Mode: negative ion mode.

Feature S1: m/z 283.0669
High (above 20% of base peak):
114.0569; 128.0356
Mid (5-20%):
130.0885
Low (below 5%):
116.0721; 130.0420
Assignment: By mass alone: 114.0569 C5H8NO2-. Observed at 5.0 min.

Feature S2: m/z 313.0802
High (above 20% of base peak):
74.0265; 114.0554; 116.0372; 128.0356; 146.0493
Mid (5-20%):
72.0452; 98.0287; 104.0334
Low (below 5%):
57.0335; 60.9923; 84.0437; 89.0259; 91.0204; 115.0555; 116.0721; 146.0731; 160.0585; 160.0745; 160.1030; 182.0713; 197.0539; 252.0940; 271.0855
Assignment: By mass alone: 72.0452 C3H6NO-. Candidate ion formulas, none certain: C9H18N2O8P- 0.18; C11H13N4O7- 0.08. Observed at 5.0 min.

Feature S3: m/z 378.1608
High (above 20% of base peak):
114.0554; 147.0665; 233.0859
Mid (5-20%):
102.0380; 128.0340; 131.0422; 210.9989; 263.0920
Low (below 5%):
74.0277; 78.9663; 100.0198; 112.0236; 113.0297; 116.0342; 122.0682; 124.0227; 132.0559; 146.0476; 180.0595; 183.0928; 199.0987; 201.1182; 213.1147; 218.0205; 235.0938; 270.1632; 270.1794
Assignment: Unassigned. Observed at 5.0 min.

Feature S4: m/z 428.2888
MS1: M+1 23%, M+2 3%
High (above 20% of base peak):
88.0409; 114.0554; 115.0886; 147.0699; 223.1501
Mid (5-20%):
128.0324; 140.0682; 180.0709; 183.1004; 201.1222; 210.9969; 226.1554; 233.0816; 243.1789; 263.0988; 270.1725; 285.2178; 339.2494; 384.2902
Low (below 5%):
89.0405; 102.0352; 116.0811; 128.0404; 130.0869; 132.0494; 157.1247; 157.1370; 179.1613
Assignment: By mass alone: 115.0886 C5H11N2O-, 88.0409 C3H6NO2-. Candidate ion formulas, none certain: C20H38N5O5- 0.18. Observed at 5.0 min.

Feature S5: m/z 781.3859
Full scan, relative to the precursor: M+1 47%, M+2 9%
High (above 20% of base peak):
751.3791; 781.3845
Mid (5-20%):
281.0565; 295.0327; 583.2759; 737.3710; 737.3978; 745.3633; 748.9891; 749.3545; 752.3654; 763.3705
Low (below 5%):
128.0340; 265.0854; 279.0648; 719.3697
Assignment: Losses from the precursor: H2O to 763.3705, CH2O to 751.3791. Observed at 5.1 min.

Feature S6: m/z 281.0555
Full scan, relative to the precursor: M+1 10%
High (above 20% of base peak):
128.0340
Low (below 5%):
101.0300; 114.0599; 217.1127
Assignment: Candidate ion formulas, none certain: C8H14N2O7P- 0.14. Observed at 5.1 min.

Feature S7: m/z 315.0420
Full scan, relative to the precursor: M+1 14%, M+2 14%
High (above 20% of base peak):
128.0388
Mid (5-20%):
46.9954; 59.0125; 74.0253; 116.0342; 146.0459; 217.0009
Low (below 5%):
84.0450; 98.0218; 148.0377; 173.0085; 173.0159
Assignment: Candidate ion formulas, none certain: C13H10F3N2O2S- 0.83; C10H11N4O6S- 0.11. Top candidate: [M-H]- of C13H11F3N2O2S. Under C13H10F3N2O2S-: main product ions: 173.0085 C7H6FO2S-, 84.0450 C4H6NO-, 74.0253 C2H4NO2-, 59.0125 C2H3O2-. Observed at 5.1 min.

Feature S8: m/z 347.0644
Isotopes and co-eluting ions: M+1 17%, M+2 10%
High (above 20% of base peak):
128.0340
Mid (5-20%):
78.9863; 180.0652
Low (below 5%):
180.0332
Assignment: Candidate ion formulas, none certain: C15H15N4O2S2- 0.43. Observed at 5.1 min.

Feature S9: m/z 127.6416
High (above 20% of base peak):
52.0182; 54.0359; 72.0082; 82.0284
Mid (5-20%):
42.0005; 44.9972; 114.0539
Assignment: Unknown. The spectrum may be mixed. Observed at 5.1 min.

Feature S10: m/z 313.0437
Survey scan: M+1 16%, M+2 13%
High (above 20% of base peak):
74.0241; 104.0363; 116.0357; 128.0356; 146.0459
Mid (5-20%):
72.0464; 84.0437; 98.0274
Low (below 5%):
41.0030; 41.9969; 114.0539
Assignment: By mass alone: 74.0241 C2H4NO2-, 72.0464 C3H6NO-. Candidate ion formulas, none certain: C10H9N4O8- 0.36. Observed at 5.1 min.

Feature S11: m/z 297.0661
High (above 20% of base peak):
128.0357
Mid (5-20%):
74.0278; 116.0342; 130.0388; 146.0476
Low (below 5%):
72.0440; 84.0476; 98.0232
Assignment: Candidate ion formulas, none certain: C11H13N4O4S- 0.51. Top candidate: [M-H]- of C11H14N4O4S. Under C11H13N4O4S-: fragments: 128.0357 C5H6NO3-, 116.0342 C4H6NO3-. The spectrum may be mixed. Observed at 5.1 min.

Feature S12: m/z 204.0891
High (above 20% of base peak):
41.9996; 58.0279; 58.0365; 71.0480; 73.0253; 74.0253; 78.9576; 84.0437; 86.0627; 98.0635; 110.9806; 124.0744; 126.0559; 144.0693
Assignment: Tentative composition C8H14NO5-. This scan alone may not settle the call. Some main peaks are unassigned, so the spectrum may be mixed. Observed at 5.1 min.

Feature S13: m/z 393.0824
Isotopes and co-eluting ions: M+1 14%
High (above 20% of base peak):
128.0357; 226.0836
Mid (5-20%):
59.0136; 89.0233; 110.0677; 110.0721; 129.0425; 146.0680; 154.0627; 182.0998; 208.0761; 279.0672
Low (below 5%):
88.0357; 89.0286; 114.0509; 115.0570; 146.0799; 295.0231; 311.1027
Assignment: By mass alone: 89.0233 C3H5O3-, 59.0136 C2H3O2-. Observed at 5.1 min.

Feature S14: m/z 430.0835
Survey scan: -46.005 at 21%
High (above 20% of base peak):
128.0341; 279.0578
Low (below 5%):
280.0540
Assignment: No annotation. Observed at 5.1 min.

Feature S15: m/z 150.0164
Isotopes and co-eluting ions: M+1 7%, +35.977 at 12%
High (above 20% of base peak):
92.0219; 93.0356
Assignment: Tentative composition C5H5NNaO3-. Another ion of the same compound would help confirm this. Some main peaks are unassigned, so the spectrum may be mixed. Observed at 5.1 min.

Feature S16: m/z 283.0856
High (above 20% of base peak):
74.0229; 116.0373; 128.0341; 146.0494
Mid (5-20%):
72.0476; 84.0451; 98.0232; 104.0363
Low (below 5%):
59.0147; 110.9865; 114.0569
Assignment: Candidate ion formulas, none certain: C11H12FN4O4- 0.15. Observed at 5.1 min.

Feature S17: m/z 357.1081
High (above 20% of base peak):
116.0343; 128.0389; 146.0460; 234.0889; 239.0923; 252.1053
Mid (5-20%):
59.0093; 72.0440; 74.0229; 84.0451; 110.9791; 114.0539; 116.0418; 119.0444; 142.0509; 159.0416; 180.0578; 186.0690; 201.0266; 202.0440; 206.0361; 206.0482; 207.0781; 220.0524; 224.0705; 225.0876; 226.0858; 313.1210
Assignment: By mass alone: 116.0343 C4H6NO3-, 72.0440 C3H6NO-. Observed at 5.1 min.

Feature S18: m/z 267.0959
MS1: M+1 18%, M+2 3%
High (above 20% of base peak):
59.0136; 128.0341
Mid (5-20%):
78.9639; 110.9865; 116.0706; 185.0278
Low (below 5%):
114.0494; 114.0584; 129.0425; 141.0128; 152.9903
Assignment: By mass alone: 116.0706 C5H10NO2-, 59.0136 C2H3O2-. Observed at 5.1 min.

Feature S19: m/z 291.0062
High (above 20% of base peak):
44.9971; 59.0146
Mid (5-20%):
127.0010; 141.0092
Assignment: Tentative composition C7H14Cl2N2O4P-. Observed at 5.2 min.

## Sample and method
Organism: Homo sapiens
MS platform: ABI Sciex 6600 TripleTOF
Sample: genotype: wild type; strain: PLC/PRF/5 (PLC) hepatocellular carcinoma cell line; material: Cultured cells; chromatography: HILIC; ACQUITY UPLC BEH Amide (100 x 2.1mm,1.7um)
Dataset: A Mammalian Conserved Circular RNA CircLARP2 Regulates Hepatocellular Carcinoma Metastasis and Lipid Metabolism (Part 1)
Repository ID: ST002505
